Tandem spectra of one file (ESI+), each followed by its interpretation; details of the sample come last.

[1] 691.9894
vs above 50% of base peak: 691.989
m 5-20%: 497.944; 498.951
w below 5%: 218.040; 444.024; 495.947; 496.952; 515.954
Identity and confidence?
Likely inorganic or metal-containing ion. Estimated probability 0.65. CE 10.

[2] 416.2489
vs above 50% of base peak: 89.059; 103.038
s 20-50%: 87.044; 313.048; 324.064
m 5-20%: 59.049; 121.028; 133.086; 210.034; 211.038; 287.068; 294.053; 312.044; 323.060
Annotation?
Likely formula C17H34O10 ([M+NH4]+, ion C17H38NO10+). A better scan would help confirm this. Estimated probability 0.85. CE 50.
Structure candidates for C17H34O10 [M+NH4]+, most likely first: 0.30 COC(=O)COCCOCCOCCOCCOCCOCCOCCO; 0.06 O=C(O)CCOCCOCCOCCOCCOCCOCCOCCO; 0.64 something else
Fragment ions: m/z 59.049 C3H7O+; m/z 87.044 C4H7O2+; m/z 89.059 C4H9O2+; m/z 103.038 C4H7O3+; m/z 121.028 C7H5O2+; m/z 133.086 C6H13O3+

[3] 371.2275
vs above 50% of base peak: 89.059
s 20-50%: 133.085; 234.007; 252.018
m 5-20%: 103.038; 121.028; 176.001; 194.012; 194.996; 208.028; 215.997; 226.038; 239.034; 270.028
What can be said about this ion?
Likely Octaethylene glycol, OCCOCCOCCOCCOCCOCCOCCOCCO or a close isomer (C16H34O9, [M+H]+). Estimated probability 0.81. CE 30.
Structure candidates for C16H34O9 [M+H]+, most likely first: 0.31 Octaethylene glycol, OCCOCCOCCOCCOCCOCCOCCOCCO; 0.69 something else
Fragment ions: m/z 89.059 C4H9O2+; m/z 103.038 C4H7O3+; m/z 121.028 C7H5O2+; m/z 133.085 C6H13O3+

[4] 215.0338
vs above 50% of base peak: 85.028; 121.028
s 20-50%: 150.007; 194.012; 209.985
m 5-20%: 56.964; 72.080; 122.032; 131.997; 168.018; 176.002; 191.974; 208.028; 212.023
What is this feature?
Reads as calcium adduct ion (CaC6H11N2O4+). Estimated probability 0.51. CE 30.

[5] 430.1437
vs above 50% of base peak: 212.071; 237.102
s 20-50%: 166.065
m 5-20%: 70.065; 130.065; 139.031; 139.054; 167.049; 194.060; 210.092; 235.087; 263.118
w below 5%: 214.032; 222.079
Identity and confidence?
Likely formula C21H23N3O5S ([M+H]+, ion C21H24N3O5S+). A better scan would help confirm this. Estimated probability 0.90. CE 80.
Structure candidates for C21H23N3O5S [M+H]+, most likely first: 0.16 O=C(O)COCCN1CCN(C2=Nc3ccc(O)cc3S(=O)c3ccccc32)CC1 (in silico); 0.84 something else
Fragment ions: m/z 70.065 C4H8N+; m/z 130.065 C9H8N+; m/z 214.032 C12H8NOS+; m/z 235.087 C15H11N2O+ (C6H13NO4S lost); m/z 237.102 C15H13N2O+ (C6H11NO4S lost); m/z 263.118 C17H15N2O+ (C4H9NO4S lost)

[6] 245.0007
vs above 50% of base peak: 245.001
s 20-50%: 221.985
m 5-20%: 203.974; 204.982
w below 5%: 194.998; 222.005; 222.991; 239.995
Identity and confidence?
Likely inorganic or metal-containing ion. Estimated probability 0.80. CE 10.

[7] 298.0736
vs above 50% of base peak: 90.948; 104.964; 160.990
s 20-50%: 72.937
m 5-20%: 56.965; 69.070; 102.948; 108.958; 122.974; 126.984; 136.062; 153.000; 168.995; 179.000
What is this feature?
Reads as iron adduct ion (FeC12H20NO4+). Estimated probability 0.85. CE 60.

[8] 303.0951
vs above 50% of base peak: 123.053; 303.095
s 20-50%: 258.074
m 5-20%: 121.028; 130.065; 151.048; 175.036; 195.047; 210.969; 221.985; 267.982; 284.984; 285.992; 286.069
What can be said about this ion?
Ion formula probably C13H16N2NaO5+. Estimated probability 0.54. CE 30.
Fragment ions: m/z 121.028 C7H5O2+ (C6H11N2NaO3 lost); m/z 123.053 C4H8N2NaO+ (C9H8O4 lost); m/z 130.065 C9H8N+ (C4H8NNaO5 lost); m/z 151.048 C5H8N2NaO2+ (C8H8O3 lost); m/z 175.036 C8H8NaO3+ (C5H8N2O2 lost); m/z 258.074 C12H13NNaO4+ (CH3NO lost); m/z 286.069 C13H13NNaO5+ (NH3 lost); m/z 303.095 C13H16N2NaO5+ (precursor)

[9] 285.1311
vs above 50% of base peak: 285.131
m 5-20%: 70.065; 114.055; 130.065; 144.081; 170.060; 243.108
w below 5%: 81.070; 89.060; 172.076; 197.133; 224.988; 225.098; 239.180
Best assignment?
Fragments with one fitting formula: 144.081 C10H10N+, 130.065 C9H8N+, 114.055 C5H8NO2+, 89.060 C4H9O2+, 81.070 C6H9+, 70.065 C4H8N+. Often a marker: 130.065 (indole methylene), 89.060 (polyethylene glycol unit), 70.065 (proline immonium); isomers are possible. No confident formula. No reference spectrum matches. CE 30.

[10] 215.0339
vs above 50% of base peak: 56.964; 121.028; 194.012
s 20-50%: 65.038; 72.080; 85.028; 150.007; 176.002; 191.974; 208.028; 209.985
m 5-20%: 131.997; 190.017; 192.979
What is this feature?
Reads as calcium adduct ion (CaC6H11N2O4+). Estimated probability 0.51. CE 50.

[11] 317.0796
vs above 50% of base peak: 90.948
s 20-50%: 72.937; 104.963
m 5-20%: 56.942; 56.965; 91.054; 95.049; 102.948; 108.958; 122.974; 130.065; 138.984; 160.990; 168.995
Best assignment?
Ion formula probably C11H20ClN2NaO3P+. Estimated probability 0.54. CE 80.
Fragment ions: m/z 91.054 C7H7+; m/z 130.065 C9H8N+ (C2H12ClNNaO3P lost)

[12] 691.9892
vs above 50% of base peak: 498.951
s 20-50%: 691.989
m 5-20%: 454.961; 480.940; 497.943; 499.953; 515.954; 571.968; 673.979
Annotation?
Likely inorganic or metal-containing ion. Estimated probability 0.80. CE 20.

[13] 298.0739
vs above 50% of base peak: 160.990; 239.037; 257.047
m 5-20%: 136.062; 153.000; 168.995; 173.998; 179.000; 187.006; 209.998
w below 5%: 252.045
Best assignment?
Reads as iron adduct ion (FeC12H20NO4+). A better scan would help confirm this. Estimated probability 0.83. CE 30.

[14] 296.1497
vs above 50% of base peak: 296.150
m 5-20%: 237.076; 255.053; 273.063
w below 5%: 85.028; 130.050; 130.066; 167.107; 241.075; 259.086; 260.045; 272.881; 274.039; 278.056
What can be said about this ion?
Losses from the precursor: C3H9N to 237.076, C5H7NO3 to 167.107. Fragments with one fitting formula: 130.066 C9H8N+, 130.050 C5H8NO3+, 85.028 C4H5O2+. Often a marker: 130.066 (indole methylene); isomers are possible. No confident formula. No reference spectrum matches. CE 10.

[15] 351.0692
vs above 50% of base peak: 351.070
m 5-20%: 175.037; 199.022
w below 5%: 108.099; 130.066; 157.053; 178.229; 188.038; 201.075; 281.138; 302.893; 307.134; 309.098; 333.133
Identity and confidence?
Ion formula probably C14H16NaO9+. Estimated probability 0.80. CE 10.
Structure candidates for C14H16O9 [M+Na]+, most likely first: 0.06 COC(=O)c1ccc(OC2OC(C(=O)O)C(O)C(O)C2O)cc1 (in silico); 0.06 CC(=O)c1ccc(OC2OC(C(=O)O)C(O)C(O)C2O)cc1O; 0.88 something else
Fragment ions: m/z 175.037 C8H8NaO3+ (C6H8O6 lost); m/z 199.022 C6H8NaO6+ (C8H8O3 lost); m/z 351.070 C14H16NaO9+ (precursor)

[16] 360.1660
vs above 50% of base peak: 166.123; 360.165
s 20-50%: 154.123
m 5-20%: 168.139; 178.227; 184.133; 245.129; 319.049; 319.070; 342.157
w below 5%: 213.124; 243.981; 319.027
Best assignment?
Ion formula probably C16H26NO8+. Estimated probability 0.68. CE 10.
Fragment ions: m/z 154.123 C9H16NO+; m/z 166.123 C10H16NO+ (C6H10O7 lost); m/z 168.139 C10H18NO+ (C6H8O7 lost); m/z 184.133 C10H18NO2+ (C6H8O6 lost); m/z 360.165 C16H26NO8+ (precursor)

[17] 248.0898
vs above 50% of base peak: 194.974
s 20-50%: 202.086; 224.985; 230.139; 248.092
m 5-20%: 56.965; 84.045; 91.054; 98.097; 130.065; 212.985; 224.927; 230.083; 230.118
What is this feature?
Ion formula probably C11H15NNaO4+. A better scan would help confirm this. Some main peaks are unassigned, so the spectrum may be mixed. CE 30.

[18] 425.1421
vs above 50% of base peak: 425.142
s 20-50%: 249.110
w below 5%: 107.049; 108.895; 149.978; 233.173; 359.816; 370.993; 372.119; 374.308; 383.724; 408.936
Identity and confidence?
Ion formula probably C18H26NaO10+. Estimated probability 0.74. CE 10.
Fragment ions: m/z 107.049 C7H7O+; m/z 249.110 C12H18NaO4+ (C6H8O6 lost); m/z 425.142 C18H26NaO10+ (precursor)

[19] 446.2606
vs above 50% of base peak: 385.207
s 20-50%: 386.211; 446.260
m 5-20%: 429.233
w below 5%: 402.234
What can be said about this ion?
Candidate ion formulas, none certain: C18H40NO11+ (50% of fragment height); C21H41N3O3PS+ (48% of fragment height). Assuming C18H40NO11+: fragments: 429.233 C18H37O11+, 402.234 C16H36NO10+, 385.207 C16H33O10+. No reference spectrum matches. CE 10.

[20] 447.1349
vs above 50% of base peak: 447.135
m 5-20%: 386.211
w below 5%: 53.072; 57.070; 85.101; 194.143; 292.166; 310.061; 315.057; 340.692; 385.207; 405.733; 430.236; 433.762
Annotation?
Fragments with one fitting formula: 85.101 C6H13+, 57.070 C4H9+. No confident formula. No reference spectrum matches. CE 10.

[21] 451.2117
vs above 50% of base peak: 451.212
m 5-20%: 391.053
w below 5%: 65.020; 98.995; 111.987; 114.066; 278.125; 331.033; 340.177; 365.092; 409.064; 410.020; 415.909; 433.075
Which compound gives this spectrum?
Ion formula probably C19H35N2O8S+. A better scan would help confirm this. CE 10.

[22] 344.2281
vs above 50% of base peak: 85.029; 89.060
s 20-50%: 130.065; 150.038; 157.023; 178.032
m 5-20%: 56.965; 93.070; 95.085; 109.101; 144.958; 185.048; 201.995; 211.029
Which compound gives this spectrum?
Ion formula probably C14H34NO8+. Estimated probability 0.90. CE 50.
Fragment ions: m/z 85.029 C4H5O2+; m/z 89.060 C4H9O2+; m/z 93.070 C7H9+; m/z 95.085 C7H11+; m/z 109.101 C8H13+

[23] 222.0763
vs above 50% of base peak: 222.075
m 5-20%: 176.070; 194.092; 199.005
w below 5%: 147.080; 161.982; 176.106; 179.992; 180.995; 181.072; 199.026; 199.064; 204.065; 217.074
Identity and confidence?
Ion formula probably C11H12NO4+. A better scan would help confirm this. CE 15.

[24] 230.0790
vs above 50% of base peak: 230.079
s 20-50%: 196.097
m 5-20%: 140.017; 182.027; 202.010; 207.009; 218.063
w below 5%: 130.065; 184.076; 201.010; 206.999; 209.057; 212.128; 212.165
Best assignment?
Fragments with one fitting formula: 130.065 C9H8N+. No confident formula. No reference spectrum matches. CE 15.

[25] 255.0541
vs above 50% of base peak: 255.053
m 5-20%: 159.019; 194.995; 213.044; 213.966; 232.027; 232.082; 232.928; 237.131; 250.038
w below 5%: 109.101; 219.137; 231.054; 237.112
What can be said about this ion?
Losses from the precursor: C2H2O to 213.044. No confident formula. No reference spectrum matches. CE 15.

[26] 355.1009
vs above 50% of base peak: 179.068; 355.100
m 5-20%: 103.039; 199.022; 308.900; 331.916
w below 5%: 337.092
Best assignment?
Losses from the precursor: C6H8O6 to 179.068. Fragments with one fitting formula: 103.039 C4H7O3+. Candidate ion formulas, none certain: C14H20NaO9+ (53% of fragment height). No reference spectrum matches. CE 15.

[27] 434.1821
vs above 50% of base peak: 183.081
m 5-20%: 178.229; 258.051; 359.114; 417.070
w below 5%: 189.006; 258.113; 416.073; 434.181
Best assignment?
Ion formula probably C22H28NO8+. A better scan would help confirm this. Estimated probability 0.84. CE 15.
Fragment ions: m/z 183.081 C13H11O+; m/z 258.113 C15H16NO3+ (C7H12O5 lost); m/z 359.114 C19H19O7+ (C3H9NO lost); m/z 434.181 C22H28NO8+ (precursor)

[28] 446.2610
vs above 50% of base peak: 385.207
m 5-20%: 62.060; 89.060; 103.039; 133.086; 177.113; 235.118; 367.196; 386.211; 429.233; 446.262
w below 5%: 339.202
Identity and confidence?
Fragments with one fitting formula: 133.086 C6H13O3+, 103.039 C4H7O3+, 89.060 C4H9O2+, 62.060 C2H8NO+. Candidate ion formulas, none certain: C18H40NO11+ (73% of fragment height). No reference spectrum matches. CE 15.

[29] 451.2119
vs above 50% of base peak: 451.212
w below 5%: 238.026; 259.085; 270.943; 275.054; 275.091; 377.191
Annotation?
Ion formula probably C27H31O6+. CE 15.

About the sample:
Organism listed for the study: Homo sapiens
Data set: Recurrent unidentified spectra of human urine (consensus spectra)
